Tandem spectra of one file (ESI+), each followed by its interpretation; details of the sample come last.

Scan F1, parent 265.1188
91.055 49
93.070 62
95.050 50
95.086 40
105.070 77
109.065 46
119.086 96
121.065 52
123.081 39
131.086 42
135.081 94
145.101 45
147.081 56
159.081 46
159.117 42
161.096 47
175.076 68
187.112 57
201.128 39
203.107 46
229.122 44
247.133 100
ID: Ion formula C13H17N2O4+; adduct and structure open. Class: Carboxylic acids and derivatives. This scan alone may not settle the call. (p = 0.98). tR 84 s.
Fragment ions: 91.055: C7H7+ | 93.070: C7H9+ | 95.050: C6H7O+ | 95.086: C7H11+ | 105.070: C8H9+ | 109.065: C7H9O+ | 119.086: C9H11+ | 121.065: C8H9O+ | 123.081: C8H11O+ | 131.086: C10H11+ | 145.101: C11H13+ | 147.081: C10H11O+ | 159.081: C11H11O+ | 159.117: C12H15+ | 161.096: C11H13O+ | 175.076: C11H11O2+ loss of C2H6N2O2

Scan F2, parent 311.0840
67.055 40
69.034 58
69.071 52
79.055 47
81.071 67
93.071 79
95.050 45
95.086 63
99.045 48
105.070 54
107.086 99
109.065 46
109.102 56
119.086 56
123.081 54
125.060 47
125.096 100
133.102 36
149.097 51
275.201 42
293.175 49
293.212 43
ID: Probably not a sample metabolite as such: calcium adduct ion, CaC16H17NO3+. This scan alone may not settle the call. (p = 0.70). tR 88 s.

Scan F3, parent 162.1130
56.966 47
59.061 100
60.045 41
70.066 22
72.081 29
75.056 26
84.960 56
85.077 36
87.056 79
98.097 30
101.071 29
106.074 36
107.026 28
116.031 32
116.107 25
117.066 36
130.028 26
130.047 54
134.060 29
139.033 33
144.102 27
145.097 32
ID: Best ion formula, uncertain: C7H16NO3+. Some main peaks are unassigned, so the spectrum may be mixed. tR 85 s.

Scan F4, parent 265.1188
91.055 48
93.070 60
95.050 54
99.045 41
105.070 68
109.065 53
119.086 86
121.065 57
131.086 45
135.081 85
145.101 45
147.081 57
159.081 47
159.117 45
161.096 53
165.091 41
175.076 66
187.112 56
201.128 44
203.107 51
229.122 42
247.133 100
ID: Ion formula C13H17N2O4+; adduct and structure open. This scan alone may not settle the call. (p = 0.98). tR 84 s.
Fragment ions: 91.055: C7H7+ | 93.070: C7H9+ | 95.050: C6H7O+ | 99.045: C5H7O2+ | 105.070: C8H9+ | 109.065: C7H9O+ | 119.086: C9H11+ | 121.065: C8H9O+ | 131.086: C10H11+ | 145.101: C11H13+ | 147.081: C10H11O+ | 159.081: C11H11O+ | 159.117: C12H15+ | 161.096: C11H13O+ | 165.091: C10H13O2+ | 175.076: C11H11O2+ loss of C2H6N2O2

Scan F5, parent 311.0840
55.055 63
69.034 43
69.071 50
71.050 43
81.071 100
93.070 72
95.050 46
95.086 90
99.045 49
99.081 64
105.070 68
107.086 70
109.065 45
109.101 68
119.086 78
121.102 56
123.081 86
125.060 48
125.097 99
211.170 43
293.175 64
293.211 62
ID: Probably not a sample metabolite as such: calcium adduct ion, CaC16H17NO3+. This scan alone may not settle the call. (p = 0.70). tR 86 s.

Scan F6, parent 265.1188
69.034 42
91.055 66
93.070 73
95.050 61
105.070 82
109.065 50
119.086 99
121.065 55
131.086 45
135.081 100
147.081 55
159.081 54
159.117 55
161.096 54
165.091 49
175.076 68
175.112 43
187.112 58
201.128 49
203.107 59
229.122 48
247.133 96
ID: Likely Phenylacetylglutamine, NC(=O)CCC(NC(=O)Cc1ccccc1)C(=O)O (C13H16N2O4, [M+H]+). This scan alone may not settle the call. (p = 0.73). tR 89 s.
Ranked candidates for C13H16N2O4 [M+H]+: 0.73 Phenylacetylglutamine, NC(=O)CCC(NC(=O)Cc1ccccc1)C(=O)O | 0.03 (2-phenylacetyl) (2S)-2,5-diamino-5-oxopentanoate, NC(=O)CCC(N)C(=O)OC(=O)Cc1ccccc1 | 0.24 none of these
Fragment ions: 69.034: C4H5O+ | 91.055: C7H7+ benzyl/tropylium | 93.070: C7H9+ (*Cc1ccccc1) | 95.050: C6H7O+ | 105.070: C8H9+ | 109.065: C7H9O+ | 119.086: C9H11+ | 121.065: C8H9O+ (*C(=O)Cc1ccccc1) | 131.086: C10H11+ | 147.081: C10H11O+ | 159.081: C11H11O+ | 159.117: C12H15+ | 161.096: C11H13O+ | 165.091: C10H13O2+ | 175.076: C11H11O2+ loss of C2H6N2O2 | 175.112: C12H15O+ loss of CH2N2O3

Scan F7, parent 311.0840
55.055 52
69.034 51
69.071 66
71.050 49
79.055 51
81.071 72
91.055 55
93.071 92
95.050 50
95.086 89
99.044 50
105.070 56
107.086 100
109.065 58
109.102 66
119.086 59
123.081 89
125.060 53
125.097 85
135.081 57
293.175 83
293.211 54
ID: Probably not a sample metabolite as such: calcium adduct ion, CaC16H17NO3+. This scan alone may not settle the call. (p = 0.72). tR 92 s.

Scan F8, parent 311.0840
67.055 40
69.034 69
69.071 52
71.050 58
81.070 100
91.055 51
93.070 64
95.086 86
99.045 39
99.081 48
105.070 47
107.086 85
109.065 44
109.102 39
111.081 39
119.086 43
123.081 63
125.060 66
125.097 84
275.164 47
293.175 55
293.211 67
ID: Probably not a sample metabolite as such: calcium adduct ion, CaC16H17NO3+. This scan alone may not settle the call. (p = 0.72). tR 90 s.

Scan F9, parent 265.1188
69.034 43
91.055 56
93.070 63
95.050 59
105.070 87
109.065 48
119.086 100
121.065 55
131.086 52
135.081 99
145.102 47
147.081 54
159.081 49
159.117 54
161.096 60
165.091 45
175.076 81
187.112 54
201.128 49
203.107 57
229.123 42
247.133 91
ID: Likely Phenylacetylglutamine, NC(=O)CCC(NC(=O)Cc1ccccc1)C(=O)O (C13H16N2O4, [M+H]+). This scan alone may not settle the call. (p = 0.73). tR 90 s.
Ranked candidates for C13H16N2O4 [M+H]+: 0.73 Phenylacetylglutamine, NC(=O)CCC(NC(=O)Cc1ccccc1)C(=O)O | 0.03 (2-phenylacetyl) (2S)-2,5-diamino-5-oxopentanoate, NC(=O)CCC(N)C(=O)OC(=O)Cc1ccccc1 | 0.24 none of these
Fragment ions: 69.034: C4H5O+ | 91.055: C7H7+ benzyl/tropylium | 93.070: C7H9+ (*Cc1ccccc1) | 95.050: C6H7O+ | 105.070: C8H9+ | 109.065: C7H9O+ | 119.086: C9H11+ | 121.065: C8H9O+ (*C(=O)Cc1ccccc1) | 131.086: C10H11+ | 145.102: C11H13+ | 147.081: C10H11O+ | 159.081: C11H11O+ | 159.117: C12H15+ | 161.096: C11H13O+ | 165.091: C10H13O2+ | 175.076: C11H11O2+ loss of C2H6N2O2

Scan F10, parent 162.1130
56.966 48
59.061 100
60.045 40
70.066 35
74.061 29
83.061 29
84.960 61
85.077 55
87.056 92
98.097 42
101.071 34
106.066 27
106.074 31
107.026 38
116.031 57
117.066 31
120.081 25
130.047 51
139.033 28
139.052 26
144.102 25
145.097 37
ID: Best ion formula, uncertain: C7H16NO3+. Some main peaks are unassigned, so the spectrum may be mixed. tR 89 s.

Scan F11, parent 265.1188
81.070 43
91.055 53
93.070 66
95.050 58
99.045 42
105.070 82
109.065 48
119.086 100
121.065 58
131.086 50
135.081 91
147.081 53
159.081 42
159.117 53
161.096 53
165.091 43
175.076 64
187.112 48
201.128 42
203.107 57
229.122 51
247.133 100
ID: Ion formula C13H17N2O4+; adduct and structure open. Class: Carboxylic acids and derivatives. This scan alone may not settle the call. (p = 0.98). tR 85 s.
Fragment ions: 81.070: C6H9+ | 91.055: C7H7+ | 93.070: C7H9+ | 95.050: C6H7O+ | 99.045: C5H7O2+ | 105.070: C8H9+ | 109.065: C7H9O+ | 119.086: C9H11+ | 121.065: C8H9O+ | 131.086: C10H11+ | 147.081: C10H11O+ | 159.081: C11H11O+ | 159.117: C12H15+ | 161.096: C11H13O+ | 165.091: C10H13O2+ | 175.076: C11H11O2+ loss of C2H6N2O2

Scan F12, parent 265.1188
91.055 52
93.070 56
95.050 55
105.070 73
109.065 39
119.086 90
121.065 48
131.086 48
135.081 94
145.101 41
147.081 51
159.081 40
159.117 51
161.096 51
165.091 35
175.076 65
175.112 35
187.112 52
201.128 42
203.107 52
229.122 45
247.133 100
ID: Ion formula C13H17N2O4+; adduct and structure open. This scan alone may not settle the call. (p = 0.98). tR 88 s.
Fragment ions: 91.055: C7H7+ | 93.070: C7H9+ | 95.050: C6H7O+ | 105.070: C8H9+ | 109.065: C7H9O+ | 119.086: C9H11+ | 121.065: C8H9O+ | 131.086: C10H11+ | 145.101: C11H13+ | 147.081: C10H11O+ | 159.081: C11H11O+ | 159.117: C12H15+ | 161.096: C11H13O+ | 165.091: C10H13O2+ | 175.076: C11H11O2+ loss of C2H6N2O2 | 175.112: C12H15O+ loss of CH2N2O3

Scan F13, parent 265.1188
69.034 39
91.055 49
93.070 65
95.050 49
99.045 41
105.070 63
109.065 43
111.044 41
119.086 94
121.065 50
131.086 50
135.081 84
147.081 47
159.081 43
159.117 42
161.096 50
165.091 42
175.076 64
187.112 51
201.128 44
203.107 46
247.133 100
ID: Ion formula C13H17N2O4+; adduct and structure open. This scan alone may not settle the call. (p = 0.98). tR 86 s.
Fragment ions: 69.034: C4H5O+ | 91.055: C7H7+ | 93.070: C7H9+ | 95.050: C6H7O+ | 99.045: C5H7O2+ | 105.070: C8H9+ | 109.065: C7H9O+ | 111.044: C6H7O2+ | 119.086: C9H11+ | 121.065: C8H9O+ | 131.086: C10H11+ | 147.081: C10H11O+ | 159.081: C11H11O+ | 159.117: C12H15+ | 161.096: C11H13O+ | 165.091: C10H13O2+ | 175.076: C11H11O2+ loss of C2H6N2O2

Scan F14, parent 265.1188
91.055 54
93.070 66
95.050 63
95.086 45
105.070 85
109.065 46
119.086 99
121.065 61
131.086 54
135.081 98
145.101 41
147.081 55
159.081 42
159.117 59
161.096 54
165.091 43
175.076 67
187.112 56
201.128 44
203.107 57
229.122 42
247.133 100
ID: Ion formula C13H17N2O4+; adduct and structure open. Class: Carboxylic acids and derivatives. This scan alone may not settle the call. (p = 0.98). tR 89 s.
Fragment ions: 91.055: C7H7+ | 93.070: C7H9+ | 95.050: C6H7O+ | 95.086: C7H11+ | 105.070: C8H9+ | 109.065: C7H9O+ | 119.086: C9H11+ | 121.065: C8H9O+ | 131.086: C10H11+ | 145.101: C11H13+ | 147.081: C10H11O+ | 159.081: C11H11O+ | 159.117: C12H15+ | 161.096: C11H13O+ | 165.091: C10H13O2+ | 175.076: C11H11O2+ loss of C2H6N2O2

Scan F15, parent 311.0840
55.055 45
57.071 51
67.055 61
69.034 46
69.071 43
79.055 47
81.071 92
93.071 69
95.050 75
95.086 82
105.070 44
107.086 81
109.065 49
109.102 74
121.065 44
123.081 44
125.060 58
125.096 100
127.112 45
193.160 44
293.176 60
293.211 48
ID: Probably not a sample metabolite as such: calcium adduct ion, CaC16H17NO3+. This scan alone may not settle the call. (p = 0.72). tR 90 s.

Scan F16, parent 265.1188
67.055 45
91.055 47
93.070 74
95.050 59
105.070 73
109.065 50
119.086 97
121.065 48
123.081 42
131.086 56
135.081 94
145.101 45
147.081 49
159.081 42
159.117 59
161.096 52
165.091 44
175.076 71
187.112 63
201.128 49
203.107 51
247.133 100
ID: Ion formula C13H17N2O4+; adduct and structure open. This scan alone may not settle the call. (p = 0.98). tR 87 s.
Fragment ions: 67.055: C5H7+ | 91.055: C7H7+ | 93.070: C7H9+ | 95.050: C6H7O+ | 105.070: C8H9+ | 109.065: C7H9O+ | 119.086: C9H11+ | 121.065: C8H9O+ | 123.081: C8H11O+ | 131.086: C10H11+ | 145.101: C11H13+ | 147.081: C10H11O+ | 159.081: C11H11O+ | 159.117: C12H15+ | 161.096: C11H13O+ | 165.091: C10H13O2+ | 175.076: C11H11O2+ loss of C2H6N2O2

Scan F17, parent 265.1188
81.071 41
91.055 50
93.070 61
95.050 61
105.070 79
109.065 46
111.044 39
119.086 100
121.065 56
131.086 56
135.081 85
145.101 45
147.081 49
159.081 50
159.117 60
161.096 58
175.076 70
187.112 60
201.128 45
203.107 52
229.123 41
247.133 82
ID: Likely Phenylacetylglutamine, NC(=O)CCC(NC(=O)Cc1ccccc1)C(=O)O (C13H16N2O4, [M+H]+). This scan alone may not settle the call. (p = 0.73). tR 91 s.
Ranked candidates for C13H16N2O4 [M+H]+: 0.73 Phenylacetylglutamine, NC(=O)CCC(NC(=O)Cc1ccccc1)C(=O)O | 0.03 (2-phenylacetyl) (2S)-2,5-diamino-5-oxopentanoate, NC(=O)CCC(N)C(=O)OC(=O)Cc1ccccc1 | 0.24 none of these
Fragment ions: 81.071: C6H9+ | 91.055: C7H7+ benzyl/tropylium | 93.070: C7H9+ (*Cc1ccccc1) | 95.050: C6H7O+ | 105.070: C8H9+ | 109.065: C7H9O+ | 111.044: C6H7O2+ | 119.086: C9H11+ | 121.065: C8H9O+ (*C(=O)Cc1ccccc1) | 131.086: C10H11+ | 145.101: C11H13+ | 147.081: C10H11O+ | 159.081: C11H11O+ | 159.117: C12H15+ | 161.096: C11H13O+ | 175.076: C11H11O2+ loss of C2H6N2O2

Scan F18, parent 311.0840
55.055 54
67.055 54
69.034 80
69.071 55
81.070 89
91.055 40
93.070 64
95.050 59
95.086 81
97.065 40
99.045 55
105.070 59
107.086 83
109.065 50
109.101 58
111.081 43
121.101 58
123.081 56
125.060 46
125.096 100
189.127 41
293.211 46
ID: Probably not a sample metabolite as such: calcium adduct ion, CaC16H17NO3+. This scan alone may not settle the call. (p = 0.70). tR 87 s.

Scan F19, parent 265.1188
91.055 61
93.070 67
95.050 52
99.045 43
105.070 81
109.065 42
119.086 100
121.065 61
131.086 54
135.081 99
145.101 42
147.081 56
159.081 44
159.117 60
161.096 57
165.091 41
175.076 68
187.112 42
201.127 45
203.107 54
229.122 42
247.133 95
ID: Likely Phenylacetylglutamine, NC(=O)CCC(NC(=O)Cc1ccccc1)C(=O)O (C13H16N2O4, [M+H]+). This scan alone may not settle the call. (p = 0.73). tR 88 s.
Ranked candidates for C13H16N2O4 [M+H]+: 0.73 Phenylacetylglutamine, NC(=O)CCC(NC(=O)Cc1ccccc1)C(=O)O | 0.03 (2-phenylacetyl) (2S)-2,5-diamino-5-oxopentanoate, NC(=O)CCC(N)C(=O)OC(=O)Cc1ccccc1 | 0.24 none of these
Fragment ions: 91.055: C7H7+ benzyl/tropylium | 93.070: C7H9+ (*Cc1ccccc1) | 95.050: C6H7O+ | 99.045: C5H7O2+ | 105.070: C8H9+ | 109.065: C7H9O+ | 119.086: C9H11+ | 121.065: C8H9O+ (*C(=O)Cc1ccccc1) | 131.086: C10H11+ | 145.101: C11H13+ | 147.081: C10H11O+ | 159.081: C11H11O+ | 159.117: C12H15+ | 161.096: C11H13O+ | 165.091: C10H13O2+ | 175.076: C11H11O2+ loss of C2H6N2O2

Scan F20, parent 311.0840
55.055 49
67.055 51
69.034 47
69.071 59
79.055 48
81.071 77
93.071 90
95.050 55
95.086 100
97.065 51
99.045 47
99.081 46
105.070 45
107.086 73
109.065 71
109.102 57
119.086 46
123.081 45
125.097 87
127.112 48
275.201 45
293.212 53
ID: Probably not a sample metabolite as such: calcium adduct ion, CaC16H17NO3+. This scan alone may not settle the call. (p = 0.72). tR 91 s.

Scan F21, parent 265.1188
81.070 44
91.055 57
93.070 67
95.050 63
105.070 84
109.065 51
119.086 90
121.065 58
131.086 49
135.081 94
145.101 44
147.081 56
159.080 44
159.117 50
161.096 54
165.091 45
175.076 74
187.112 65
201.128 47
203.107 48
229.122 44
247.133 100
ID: Ion formula C13H17N2O4+; adduct and structure open. This scan alone may not settle the call. (p = 0.98). tR 86 s.
Fragment ions: 81.070: C6H9+ | 91.055: C7H7+ | 93.070: C7H9+ | 95.050: C6H7O+ | 105.070: C8H9+ | 109.065: C7H9O+ | 119.086: C9H11+ | 121.065: C8H9O+ | 131.086: C10H11+ | 145.101: C11H13+ | 147.081: C10H11O+ | 159.080: C11H11O+ | 159.117: C12H15+ | 161.096: C11H13O+ | 165.091: C10H13O2+ | 175.076: C11H11O2+ loss of C2H6N2O2

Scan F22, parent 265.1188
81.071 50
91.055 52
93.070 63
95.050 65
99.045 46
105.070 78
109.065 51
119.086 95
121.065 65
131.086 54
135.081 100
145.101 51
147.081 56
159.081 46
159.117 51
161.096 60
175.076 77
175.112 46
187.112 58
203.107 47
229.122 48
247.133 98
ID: Likely Phenylacetylglutamine, NC(=O)CCC(NC(=O)Cc1ccccc1)C(=O)O (C13H16N2O4, [M+H]+). Class: Carboxylic acids and derivatives. This scan alone may not settle the call. (p = 0.75). tR 91 s.
Ranked candidates for C13H16N2O4 [M+H]+: 0.75 Phenylacetylglutamine, NC(=O)CCC(NC(=O)Cc1ccccc1)C(=O)O | 0.25 none of these
Fragment ions: 81.071: C6H9+ | 91.055: C7H7+ benzyl/tropylium | 93.070: C7H9+ (*Cc1ccccc1) | 95.050: C6H7O+ | 99.045: C5H7O2+ | 105.070: C8H9+ | 109.065: C7H9O+ | 119.086: C9H11+ | 121.065: C8H9O+ (*C(=O)Cc1ccccc1) | 131.086: C10H11+ | 145.101: C11H13+ | 147.081: C10H11O+ | 159.081: C11H11O+ | 159.117: C12H15+ | 161.096: C11H13O+ | 175.076: C11H11O2+ loss of C2H6N2O2 | 175.112: C12H15O+ loss of CH2N2O3

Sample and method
Source given for the study: chemicals
MS platform: Q Exactive Plus
This injection: material: carnitine; time: 45 min; dose: 0.1 uM; setting: Bench surface
Dataset: Swabbing Project Massive Documents data
MassIVE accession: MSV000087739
